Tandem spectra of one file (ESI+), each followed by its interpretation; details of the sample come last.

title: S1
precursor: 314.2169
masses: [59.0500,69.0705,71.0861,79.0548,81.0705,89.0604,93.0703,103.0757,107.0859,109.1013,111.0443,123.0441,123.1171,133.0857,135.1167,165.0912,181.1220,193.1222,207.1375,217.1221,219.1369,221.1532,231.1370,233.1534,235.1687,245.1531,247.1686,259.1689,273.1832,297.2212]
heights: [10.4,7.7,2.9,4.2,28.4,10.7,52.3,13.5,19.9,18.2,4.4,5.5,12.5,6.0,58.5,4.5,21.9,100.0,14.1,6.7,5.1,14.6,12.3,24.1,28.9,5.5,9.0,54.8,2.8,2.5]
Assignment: Best ion formula, uncertain: C13H32NO7+. Some main peaks are unassigned, so the spectrum may be mixed. RT 177 s.

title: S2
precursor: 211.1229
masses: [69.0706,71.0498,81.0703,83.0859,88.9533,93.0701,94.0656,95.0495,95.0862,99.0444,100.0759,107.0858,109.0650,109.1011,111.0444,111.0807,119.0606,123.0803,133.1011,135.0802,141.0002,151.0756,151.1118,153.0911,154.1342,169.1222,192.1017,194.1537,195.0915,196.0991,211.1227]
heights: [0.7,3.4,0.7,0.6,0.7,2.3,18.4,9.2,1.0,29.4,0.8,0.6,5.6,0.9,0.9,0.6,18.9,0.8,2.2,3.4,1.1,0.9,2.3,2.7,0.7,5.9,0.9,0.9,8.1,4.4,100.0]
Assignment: Best ion formula, uncertain: C14H15N2+. The call may need more than this one scan. RT 186 s.

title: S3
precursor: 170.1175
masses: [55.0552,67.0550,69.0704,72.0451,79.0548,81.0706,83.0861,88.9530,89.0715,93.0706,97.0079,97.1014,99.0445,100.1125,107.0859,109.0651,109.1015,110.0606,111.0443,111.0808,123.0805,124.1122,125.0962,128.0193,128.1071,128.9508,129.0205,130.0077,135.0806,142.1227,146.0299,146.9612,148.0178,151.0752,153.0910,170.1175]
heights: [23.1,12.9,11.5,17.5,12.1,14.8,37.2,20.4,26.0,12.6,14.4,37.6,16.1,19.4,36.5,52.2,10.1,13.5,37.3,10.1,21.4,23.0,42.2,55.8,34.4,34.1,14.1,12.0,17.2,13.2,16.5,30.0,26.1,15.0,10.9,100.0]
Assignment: Composition C9H16NO2+; not identified further. Estimated probability 0.99. RT 187 s.
Peak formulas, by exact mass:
55.0552 = C4H7+
67.0550 = C5H7+
69.0704 = C5H9+
72.0451 = C3H6NO+
79.0548 = C6H7+
81.0706 = C6H9+
83.0861 = C6H11+
93.0706 = C7H9+
97.1014 = C7H13+
99.0445 = C5H7O2+
100.1125 = C6H14N+
107.0859 = C8H11+
109.0651 = C7H9O+
109.1015 = C8H13+
110.0606 = C6H8NO+
111.0443 = C6H7O2+
111.0808 = C7H11O+
123.0805 = C8H11O+
124.1122 = C8H14N+
125.0962 = C8H13O+
128.1071 = C7H14NO+
135.0806 = C9H11O+
142.1227 = C8H16NO+
153.0910 = C9H13O2+
170.1175 = C9H16NO2+ (precursor)

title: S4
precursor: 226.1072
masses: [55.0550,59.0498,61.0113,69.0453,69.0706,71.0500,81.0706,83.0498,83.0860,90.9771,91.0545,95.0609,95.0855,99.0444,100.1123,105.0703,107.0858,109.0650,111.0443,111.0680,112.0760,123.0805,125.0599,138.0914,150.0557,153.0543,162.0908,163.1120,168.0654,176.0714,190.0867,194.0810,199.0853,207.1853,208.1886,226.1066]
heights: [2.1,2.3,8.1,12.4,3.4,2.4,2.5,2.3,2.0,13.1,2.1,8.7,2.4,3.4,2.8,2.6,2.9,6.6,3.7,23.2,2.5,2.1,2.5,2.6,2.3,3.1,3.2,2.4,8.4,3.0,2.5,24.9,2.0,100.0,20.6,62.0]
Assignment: Best ion formula, uncertain: C11H16NO4+. The call may need more than this one scan. RT 195 s.

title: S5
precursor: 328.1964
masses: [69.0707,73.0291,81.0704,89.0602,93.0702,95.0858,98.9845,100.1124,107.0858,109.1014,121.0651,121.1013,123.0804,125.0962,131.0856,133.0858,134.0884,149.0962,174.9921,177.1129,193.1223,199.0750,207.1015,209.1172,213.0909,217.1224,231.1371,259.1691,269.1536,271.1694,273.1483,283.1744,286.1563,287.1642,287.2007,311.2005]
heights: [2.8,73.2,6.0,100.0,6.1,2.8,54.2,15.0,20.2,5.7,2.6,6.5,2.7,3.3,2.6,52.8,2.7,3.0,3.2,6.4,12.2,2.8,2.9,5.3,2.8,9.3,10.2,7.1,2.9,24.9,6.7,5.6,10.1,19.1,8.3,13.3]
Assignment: Tentatively O=COCCOCCOCCOCCOCCOCCO (C13H26O8, [M+NH4]+). Estimated probability 0.66. RT 180 s.
Peak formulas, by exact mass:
73.0291 = C3H5O2+
81.0704 = C6H9+
89.0602 = C4H9O2+
93.0702 = C7H9+
107.0858 = C8H11+
109.1014 = C8H13+
121.1013 = C9H13+
133.0858 = C6H13O3+
177.1129 = C8H17O4+
193.1223 = C12H17O2+
209.1172 = C12H17O3+
283.1744 = C12H27O7+
Ranked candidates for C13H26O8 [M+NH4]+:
O=COCCOCCOCCOCCOCCOCCO 0.66
not listed 0.34

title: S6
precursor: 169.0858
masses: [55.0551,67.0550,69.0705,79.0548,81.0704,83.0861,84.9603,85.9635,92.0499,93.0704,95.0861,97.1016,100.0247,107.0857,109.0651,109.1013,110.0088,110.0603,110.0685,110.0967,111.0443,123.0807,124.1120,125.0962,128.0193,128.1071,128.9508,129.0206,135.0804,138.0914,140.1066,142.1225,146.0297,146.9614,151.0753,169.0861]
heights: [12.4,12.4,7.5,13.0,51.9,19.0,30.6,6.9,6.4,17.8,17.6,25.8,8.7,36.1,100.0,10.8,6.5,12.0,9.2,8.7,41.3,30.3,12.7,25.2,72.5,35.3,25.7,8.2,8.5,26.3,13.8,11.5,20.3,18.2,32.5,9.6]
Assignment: Ion C9H13O3+, likely [M+H]+ of C9H12O3; structure open. Estimated probability 0.78. RT 191 s.
Peak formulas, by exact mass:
55.0551 = C4H7+
67.0550 = C5H7+
69.0705 = C5H9+
79.0548 = C6H7+
81.0704 = C6H9+
83.0861 = C6H11+
93.0704 = C7H9+
95.0861 = C7H11+
97.1016 = C7H13+
107.0857 = C8H11+
109.0651 = C7H9O+
111.0443 = C6H7O2+
123.0807 = C8H11O+
125.0962 = C8H13O+
151.0753 = C9H11O2+
169.0861 = C9H13O3+ (precursor)

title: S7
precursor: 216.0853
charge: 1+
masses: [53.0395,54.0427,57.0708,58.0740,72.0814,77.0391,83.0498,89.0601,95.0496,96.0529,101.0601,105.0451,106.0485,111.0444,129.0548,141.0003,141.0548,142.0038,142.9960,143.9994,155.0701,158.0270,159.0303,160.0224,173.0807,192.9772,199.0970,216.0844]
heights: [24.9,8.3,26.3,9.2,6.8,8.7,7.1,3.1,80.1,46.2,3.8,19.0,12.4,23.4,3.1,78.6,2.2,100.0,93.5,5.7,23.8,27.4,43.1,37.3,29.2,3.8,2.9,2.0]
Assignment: Precursor loses HNCO to 173.0807, C4H8 to 160.0224. By mass alone: 173.0807 C8H13O4+, 155.0701 C8H11O3+, 111.0444 C6H7O2+, 105.0451 C6H5N2+, 95.0496 C6H7O+. RT 189 s.

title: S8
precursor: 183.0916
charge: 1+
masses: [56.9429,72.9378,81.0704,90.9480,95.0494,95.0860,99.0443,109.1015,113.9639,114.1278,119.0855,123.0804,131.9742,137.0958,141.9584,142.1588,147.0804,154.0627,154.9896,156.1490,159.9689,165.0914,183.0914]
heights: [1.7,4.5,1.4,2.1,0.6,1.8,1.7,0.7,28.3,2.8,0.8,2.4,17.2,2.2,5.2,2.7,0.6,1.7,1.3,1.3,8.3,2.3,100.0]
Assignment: Best ion formula, uncertain: C12H11N2+. The call may need more than this one scan. RT 184 s.

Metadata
Study organism: Water
This injection: material: river water passive sampler extract; method: in-house method, reversed-phase LC-HRMS
Tags: Network
